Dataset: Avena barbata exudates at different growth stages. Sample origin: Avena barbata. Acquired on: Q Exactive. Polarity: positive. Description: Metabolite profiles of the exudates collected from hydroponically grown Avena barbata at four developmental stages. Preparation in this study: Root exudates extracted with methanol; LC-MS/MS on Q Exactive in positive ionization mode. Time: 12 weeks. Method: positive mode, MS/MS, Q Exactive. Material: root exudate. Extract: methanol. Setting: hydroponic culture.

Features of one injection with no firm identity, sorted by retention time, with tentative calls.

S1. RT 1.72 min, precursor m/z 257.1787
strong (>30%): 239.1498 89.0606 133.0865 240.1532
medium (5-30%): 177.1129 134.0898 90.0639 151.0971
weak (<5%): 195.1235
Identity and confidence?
Likely pentaethylene glycol, OCCOCCOCCOCCOCCO (C10H22O6, [M+NH4]+). What was isolated is the M+1 isotope of that ion.

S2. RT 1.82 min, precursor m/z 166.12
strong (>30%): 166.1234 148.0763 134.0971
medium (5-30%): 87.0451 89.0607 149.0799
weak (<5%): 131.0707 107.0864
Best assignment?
By mass alone: 89.0607 C4H9O2+.

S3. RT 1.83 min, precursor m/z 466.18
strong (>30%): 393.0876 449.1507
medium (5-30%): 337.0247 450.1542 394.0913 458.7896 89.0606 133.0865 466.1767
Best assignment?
By mass alone: 133.0865 C6H13O3+, 89.0606 C4H9O2+.

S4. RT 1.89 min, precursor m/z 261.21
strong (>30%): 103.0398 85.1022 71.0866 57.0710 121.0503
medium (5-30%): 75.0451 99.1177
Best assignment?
By mass alone: 99.1177 C7H15+, 85.1022 C6H13+.

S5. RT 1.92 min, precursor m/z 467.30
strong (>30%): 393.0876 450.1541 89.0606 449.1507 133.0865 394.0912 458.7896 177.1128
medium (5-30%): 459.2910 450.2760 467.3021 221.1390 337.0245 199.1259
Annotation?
By mass alone: 133.0865 C6H13O3+, 89.0606 C4H9O2+.

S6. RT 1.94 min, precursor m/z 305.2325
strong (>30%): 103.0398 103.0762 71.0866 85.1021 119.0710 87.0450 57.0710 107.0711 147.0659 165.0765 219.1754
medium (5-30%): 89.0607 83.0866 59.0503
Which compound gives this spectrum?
By mass alone: 147.0659 C6H11O4+, 119.0710 C5H11O3+, 107.0711 C4H11O3+, 103.0762 C5H11O2+, 103.0398 C4H7O3+, 89.0607 C4H9O2+, 87.0450 C4H7O2+, 85.1021 C6H13+, 83.0866 C6H11+.

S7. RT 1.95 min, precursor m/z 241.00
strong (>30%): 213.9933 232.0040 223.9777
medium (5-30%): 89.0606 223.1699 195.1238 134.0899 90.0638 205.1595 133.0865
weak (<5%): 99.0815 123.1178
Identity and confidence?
Not annotated.

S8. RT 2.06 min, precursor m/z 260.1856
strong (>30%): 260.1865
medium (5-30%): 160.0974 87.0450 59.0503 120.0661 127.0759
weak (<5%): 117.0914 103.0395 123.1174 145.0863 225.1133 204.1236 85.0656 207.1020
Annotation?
By mass alone: 160.0974 C7H14NO3+, 127.0759 C7H11O2+, 123.1174 C9H15+, 120.0661 C4H10NO3+, 117.0914 C6H13O2+, 103.0395 C4H7O3+, 87.0450 C4H7O2+.
